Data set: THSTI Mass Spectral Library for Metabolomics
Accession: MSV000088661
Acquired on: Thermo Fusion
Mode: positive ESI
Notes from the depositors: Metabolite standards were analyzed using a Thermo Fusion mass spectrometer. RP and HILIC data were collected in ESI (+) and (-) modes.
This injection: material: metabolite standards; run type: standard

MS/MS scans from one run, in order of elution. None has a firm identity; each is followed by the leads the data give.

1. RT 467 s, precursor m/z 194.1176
    84.960 [3%]
    92.050 [5%] [C6H6N+ (loss of C5H10O2)]
    94.066 [4%]
    107.050 [3%]
    120.045 [100%] [C7H6NO+ (loss of C4H10O)]
    135.045 [17%] [C8H7O2+ (loss of C3H9N)]
Result: Ion C11H16NO2+, likely [M+H]+ of C11H15NO2; structure open. (p = 0.75).
Candidates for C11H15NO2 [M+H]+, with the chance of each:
- Butyl anthranilate, CCCCOC(=O)c1ccccc1N 0.25
- Isobutyl anthranilate, CC(C)COC(=O)c1ccccc1N 0.05
- none of these 0.70

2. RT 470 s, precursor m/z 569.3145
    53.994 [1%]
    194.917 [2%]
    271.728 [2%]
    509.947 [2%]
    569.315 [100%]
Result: Composition C24H50NaO13+; not identified further. Another ion of the same compound would help confirm this.

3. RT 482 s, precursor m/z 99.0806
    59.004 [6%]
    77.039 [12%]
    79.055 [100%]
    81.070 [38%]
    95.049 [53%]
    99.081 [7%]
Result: Ion C6H11O+, likely [M+H]+ of C6H10O; structure open.

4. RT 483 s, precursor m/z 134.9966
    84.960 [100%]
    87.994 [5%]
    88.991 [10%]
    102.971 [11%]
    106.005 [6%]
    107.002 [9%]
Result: Probably not a sample metabolite as such: calcium adduct ion, CaC2H7O4+. (p = 0.92)

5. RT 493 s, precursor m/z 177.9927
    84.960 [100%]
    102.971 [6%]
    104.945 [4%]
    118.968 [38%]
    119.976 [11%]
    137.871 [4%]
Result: Reads as inorganic or metal-containing ion. (p = 0.80)

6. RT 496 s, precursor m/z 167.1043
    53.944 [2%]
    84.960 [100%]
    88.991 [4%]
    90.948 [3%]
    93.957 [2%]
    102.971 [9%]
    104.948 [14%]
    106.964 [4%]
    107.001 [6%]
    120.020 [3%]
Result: Reads as inorganic or metal-containing ion. A better scan would help confirm this. (p = 0.78)

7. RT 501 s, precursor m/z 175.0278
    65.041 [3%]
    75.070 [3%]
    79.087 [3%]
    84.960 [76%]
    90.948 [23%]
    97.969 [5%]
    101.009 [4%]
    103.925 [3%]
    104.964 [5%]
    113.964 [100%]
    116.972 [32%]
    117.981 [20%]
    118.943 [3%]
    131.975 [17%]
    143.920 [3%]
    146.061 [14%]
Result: Reads as inorganic or metal-containing ion. (p = 0.80)

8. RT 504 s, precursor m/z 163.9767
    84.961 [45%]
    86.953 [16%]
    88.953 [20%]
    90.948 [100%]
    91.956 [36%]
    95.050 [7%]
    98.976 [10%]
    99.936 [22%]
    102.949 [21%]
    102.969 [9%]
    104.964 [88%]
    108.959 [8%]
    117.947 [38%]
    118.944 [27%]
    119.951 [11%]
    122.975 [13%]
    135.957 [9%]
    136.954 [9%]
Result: Reads as inorganic or metal-containing ion. (p = 0.80)

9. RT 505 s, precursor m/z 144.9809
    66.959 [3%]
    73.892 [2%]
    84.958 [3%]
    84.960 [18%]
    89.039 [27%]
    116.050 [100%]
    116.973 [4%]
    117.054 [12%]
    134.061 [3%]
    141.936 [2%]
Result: Losses from the precursor: C2H4O2 to 84.960.

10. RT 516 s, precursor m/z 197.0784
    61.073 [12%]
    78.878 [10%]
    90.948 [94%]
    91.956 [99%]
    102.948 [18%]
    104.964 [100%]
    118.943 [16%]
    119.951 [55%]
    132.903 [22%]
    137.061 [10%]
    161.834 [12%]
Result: Reads as inorganic or metal-containing ion. (p = 0.80)

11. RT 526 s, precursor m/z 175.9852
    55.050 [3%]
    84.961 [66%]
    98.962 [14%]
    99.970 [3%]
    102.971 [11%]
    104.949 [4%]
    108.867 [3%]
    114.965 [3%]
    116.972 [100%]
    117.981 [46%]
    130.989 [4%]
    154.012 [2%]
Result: Reads as inorganic or metal-containing ion. (p = 0.80)

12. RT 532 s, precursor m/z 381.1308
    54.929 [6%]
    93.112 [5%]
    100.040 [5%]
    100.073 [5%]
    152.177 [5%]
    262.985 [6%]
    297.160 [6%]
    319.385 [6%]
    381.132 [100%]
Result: Tentative composition C20H22NaO6+. A better scan would help confirm this.

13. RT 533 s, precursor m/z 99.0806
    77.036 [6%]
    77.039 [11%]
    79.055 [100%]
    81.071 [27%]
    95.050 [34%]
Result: Ion C6H11O+, likely [M+H]+ of C6H10O; structure open.

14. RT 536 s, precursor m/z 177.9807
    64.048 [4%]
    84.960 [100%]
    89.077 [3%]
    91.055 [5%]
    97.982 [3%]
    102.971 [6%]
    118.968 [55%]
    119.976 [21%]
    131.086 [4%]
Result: Reads as inorganic or metal-containing ion. (p = 0.80)

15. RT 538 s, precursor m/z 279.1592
    66.880 [3%]
    77.895 [4%]
    80.948 [12%]
    84.961 [19%]
    117.010 [3%]
    149.024 [100%] [C8H5O3+ (loss of C8H18O)]
    150.028 [4%]
    157.829 [3%]
    158.929 [15%]
    186.923 [4%]
    201.048 [6%]
    204.935 [6%]
    219.048 [4%]
    219.057 [25%]
    232.929 [5%]
    255.883 [4%]
Result: Ion C16H23O4+, likely [M+H]+ of C16H22O4; structure open. (p = 0.98).
Candidates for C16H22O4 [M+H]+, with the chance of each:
- Dibutyl phthalate, CCCCOC(=O)c1ccccc1C(=O)OCCCC 0.30
- Diisobutyl phthalate, CC(C)COC(=O)c1ccccc1C(=O)OCC(C)C 0.08
- none of these 0.62
